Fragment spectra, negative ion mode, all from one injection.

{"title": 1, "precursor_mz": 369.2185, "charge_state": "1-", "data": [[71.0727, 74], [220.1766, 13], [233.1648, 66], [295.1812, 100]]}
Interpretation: Ion formula probably C22H29N2O3-. This scan alone may not settle the call. Eluted at 10.6 min. CE 21.5.

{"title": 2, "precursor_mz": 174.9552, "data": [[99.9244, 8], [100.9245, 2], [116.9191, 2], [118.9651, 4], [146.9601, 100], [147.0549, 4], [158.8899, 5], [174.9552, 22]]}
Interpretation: Likely inorganic or metal-containing ion. Estimated probability 0.80. Eluted at 10.6 min. CE 21.5.

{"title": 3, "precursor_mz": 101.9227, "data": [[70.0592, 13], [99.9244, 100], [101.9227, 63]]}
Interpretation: Likely inorganic or metal-containing ion. This scan alone may not settle the call. Estimated probability 0.78. The spectrum may be mixed. Eluted at 10.6 min. CE 21.5.

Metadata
Organism or sample type: Solanum lycopersicum
MS platform: Thermo Q Exactive Plus Orbitrap
Preparation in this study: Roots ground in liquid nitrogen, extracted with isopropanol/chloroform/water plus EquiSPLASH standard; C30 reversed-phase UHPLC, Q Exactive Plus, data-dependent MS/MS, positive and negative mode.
Sample metadata: strain: Moneymaker; material: roots; method: C30 reversed phase, negative mode; extract: isopropanol/chloroform/methanol lipid extraction; treatment: hypoxia (48 h waterlogging)
Dataset: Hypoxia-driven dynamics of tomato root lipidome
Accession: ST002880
